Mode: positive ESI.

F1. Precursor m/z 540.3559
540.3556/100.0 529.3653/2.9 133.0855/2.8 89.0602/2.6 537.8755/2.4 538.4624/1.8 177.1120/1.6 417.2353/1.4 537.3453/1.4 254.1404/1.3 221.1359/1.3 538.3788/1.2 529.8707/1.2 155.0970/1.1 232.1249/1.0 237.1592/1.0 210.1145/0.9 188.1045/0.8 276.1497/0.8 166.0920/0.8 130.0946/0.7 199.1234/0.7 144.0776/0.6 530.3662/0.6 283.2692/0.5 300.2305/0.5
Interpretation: By mass alone: 133.0855 C6H13O3+, 89.0602 C4H9O2+. Possible markers: 133.0855 (polyethylene glycol unit), 89.0602 (polyethylene glycol unit). It comes off at 7.5 min.

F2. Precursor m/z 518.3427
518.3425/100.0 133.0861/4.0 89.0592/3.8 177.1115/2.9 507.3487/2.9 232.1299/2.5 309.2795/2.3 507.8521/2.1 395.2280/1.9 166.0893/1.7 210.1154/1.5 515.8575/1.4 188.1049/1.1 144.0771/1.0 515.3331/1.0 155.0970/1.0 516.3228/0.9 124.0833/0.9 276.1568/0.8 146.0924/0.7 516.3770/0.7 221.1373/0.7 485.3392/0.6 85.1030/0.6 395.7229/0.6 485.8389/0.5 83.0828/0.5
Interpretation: By mass alone: 133.0861 C6H13O3+, 89.0592 C4H9O2+. Possible markers: 133.0861 (polyethylene glycol unit), 89.0592 (polyethylene glycol unit). It comes off at 7.5 min.

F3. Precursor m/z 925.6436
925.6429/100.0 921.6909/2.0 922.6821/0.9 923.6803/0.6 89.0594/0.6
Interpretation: Best ion formula, uncertain: C46H94NaO16+. This ion alone may not settle the call. It comes off at 7.6 min.

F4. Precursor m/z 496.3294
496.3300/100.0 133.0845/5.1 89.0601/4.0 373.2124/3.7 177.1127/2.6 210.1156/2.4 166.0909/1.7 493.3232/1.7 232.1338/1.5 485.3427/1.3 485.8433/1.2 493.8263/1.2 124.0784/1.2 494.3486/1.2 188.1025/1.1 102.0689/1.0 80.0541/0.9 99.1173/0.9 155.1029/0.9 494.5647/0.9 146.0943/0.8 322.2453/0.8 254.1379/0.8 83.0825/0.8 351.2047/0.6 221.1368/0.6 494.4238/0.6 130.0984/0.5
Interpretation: By mass alone: 99.1173 C7H15+, 89.0601 C4H9O2+. Possible markers: 89.0601 (polyethylene glycol unit). It comes off at 7.6 min.

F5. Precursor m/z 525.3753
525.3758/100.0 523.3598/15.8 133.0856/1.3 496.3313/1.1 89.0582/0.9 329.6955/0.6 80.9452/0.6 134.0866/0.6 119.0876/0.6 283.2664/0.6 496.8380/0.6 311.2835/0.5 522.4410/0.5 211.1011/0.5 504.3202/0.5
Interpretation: The ion is C28H54NaO7+. This scan alone may not settle the call. It comes off at 7.6 min.

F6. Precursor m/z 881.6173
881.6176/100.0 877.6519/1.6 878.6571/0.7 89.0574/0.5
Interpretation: Best ion formula, uncertain: C44H90NaO15+. This ion alone may not settle the call. It comes off at 7.6 min.

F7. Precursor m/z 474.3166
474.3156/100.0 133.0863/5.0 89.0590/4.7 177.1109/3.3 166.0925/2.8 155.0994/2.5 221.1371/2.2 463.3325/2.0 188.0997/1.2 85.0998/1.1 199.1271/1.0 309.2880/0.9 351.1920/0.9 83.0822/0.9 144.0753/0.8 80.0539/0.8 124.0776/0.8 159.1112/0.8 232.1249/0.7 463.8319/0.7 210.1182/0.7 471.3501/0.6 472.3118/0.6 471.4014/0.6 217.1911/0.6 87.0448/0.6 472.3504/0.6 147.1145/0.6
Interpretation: By mass alone: 133.0863 C6H13O3+, 89.0590 C4H9O2+. Possible markers: 133.0863 (polyethylene glycol unit), 89.0590 (polyethylene glycol unit). It comes off at 7.6 min.

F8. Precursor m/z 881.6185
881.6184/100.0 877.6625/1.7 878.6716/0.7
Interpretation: Best ion formula, uncertain: C44H90NaO15+. This ion alone may not settle the call. It comes off at 7.6 min.

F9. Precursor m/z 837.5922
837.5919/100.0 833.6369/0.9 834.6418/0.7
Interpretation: Best ion formula, uncertain: C42H86NaO14+. This ion alone may not settle the call. It comes off at 7.6 min.

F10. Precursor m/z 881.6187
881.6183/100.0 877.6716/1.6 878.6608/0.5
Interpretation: Best ion formula, uncertain: C44H90NaO15+. This ion alone may not settle the call. It comes off at 7.6 min.

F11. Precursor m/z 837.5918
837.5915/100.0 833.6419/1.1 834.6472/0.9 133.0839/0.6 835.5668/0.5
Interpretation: Best ion formula, uncertain: C42H86NaO14+. This ion alone may not settle the call. It comes off at 7.6 min.

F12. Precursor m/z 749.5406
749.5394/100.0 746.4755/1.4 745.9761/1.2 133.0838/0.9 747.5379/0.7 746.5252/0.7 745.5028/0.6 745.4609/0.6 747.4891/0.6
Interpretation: Best ion formula, uncertain: C38H78NaO12+. This ion alone may not settle the call. It comes off at 7.6 min.

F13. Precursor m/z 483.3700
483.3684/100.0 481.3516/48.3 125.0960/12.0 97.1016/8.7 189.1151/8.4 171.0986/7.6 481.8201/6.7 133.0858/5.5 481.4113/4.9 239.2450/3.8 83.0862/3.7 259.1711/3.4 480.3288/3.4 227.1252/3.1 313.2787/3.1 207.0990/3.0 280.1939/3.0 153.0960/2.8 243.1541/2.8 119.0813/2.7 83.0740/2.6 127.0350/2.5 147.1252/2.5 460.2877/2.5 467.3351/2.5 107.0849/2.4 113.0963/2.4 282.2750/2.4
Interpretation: Best ion formula, uncertain: C28H51O6+. This scan alone may not settle the call. It comes off at 7.6 min.

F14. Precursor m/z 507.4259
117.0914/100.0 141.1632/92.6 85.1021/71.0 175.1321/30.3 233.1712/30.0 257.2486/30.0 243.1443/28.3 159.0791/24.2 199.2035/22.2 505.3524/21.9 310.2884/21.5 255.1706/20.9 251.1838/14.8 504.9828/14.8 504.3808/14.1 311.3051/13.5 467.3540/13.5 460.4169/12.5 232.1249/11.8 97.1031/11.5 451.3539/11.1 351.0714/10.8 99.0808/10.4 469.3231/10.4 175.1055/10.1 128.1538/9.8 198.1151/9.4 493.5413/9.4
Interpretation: Best ion formula, uncertain: C28H59O7+. This scan alone may not settle the call. It comes off at 7.6 min.

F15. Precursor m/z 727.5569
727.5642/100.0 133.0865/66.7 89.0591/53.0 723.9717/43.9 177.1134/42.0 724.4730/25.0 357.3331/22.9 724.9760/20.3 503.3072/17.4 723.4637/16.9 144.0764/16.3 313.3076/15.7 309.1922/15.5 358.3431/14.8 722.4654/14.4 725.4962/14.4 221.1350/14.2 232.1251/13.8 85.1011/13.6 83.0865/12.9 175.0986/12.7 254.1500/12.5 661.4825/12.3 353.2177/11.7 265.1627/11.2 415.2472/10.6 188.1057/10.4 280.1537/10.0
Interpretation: By mass alone: 144.0764 C5H10N3O2+, 89.0591 C4H9O2+, 85.1011 C6H13+. Possible markers: 89.0591 (polyethylene glycol unit). It comes off at 7.6 min.

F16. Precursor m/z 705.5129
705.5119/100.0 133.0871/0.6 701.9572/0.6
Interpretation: Best ion formula, uncertain: C36H74NaO11+. This ion alone may not settle the call. It comes off at 7.7 min.

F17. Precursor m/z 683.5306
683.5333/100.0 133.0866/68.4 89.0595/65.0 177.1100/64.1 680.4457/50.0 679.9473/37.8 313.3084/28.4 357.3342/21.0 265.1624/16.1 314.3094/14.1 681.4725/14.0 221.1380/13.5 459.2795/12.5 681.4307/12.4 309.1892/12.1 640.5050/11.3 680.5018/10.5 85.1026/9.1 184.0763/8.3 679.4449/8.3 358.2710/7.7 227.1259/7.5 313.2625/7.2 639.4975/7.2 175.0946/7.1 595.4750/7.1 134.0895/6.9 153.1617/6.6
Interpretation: Best ion formula, uncertain: C36H75O11+. This scan alone may not settle the call. It comes off at 7.7 min.

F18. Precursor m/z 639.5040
639.5062/100.0 [C34H71O10+ (precursor)] 89.0596/82.9 133.0862/69.8 177.1122/53.5 415.2508/19.1 357.3352/18.5 [C22H45O3+] 637.4415/15.2 637.4273/14.3 135.0984/13.4 221.1400/12.3 265.1587/11.8 [C19H21O+] 636.4204/11.5 85.1013/9.8 [C6H13+] 141.1657/9.6 313.2914/9.3 155.1792/8.9 [C11H23+] 309.1893/8.9 [C14H29O7+] 310.1939/8.2 239.1523/7.2 371.2304/7.0 463.4077/7.0 87.0439/6.7 [C4H7O2+] 99.1143/6.5 178.1125/6.2 313.3344/6.2 423.3786/6.1 484.3773/6.1 117.0862/5.9
Interpretation: C34H71O10+; most likely C34H70O10 as [M+H]+. No structure assigned. Class: Organooxygen compounds. (p = 0.88). It comes off at 7.7 min.
Chance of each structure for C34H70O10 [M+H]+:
  0.45 CCCCCCCCCCCCCCCCOCCOCCOCCOCCOCCOCCOCCOCCOCCO
  0.55 not listed

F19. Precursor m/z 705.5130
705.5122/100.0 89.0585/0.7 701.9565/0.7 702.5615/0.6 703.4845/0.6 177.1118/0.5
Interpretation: Best ion formula, uncertain: C36H74NaO11+. This ion alone may not settle the call. It comes off at 7.7 min.
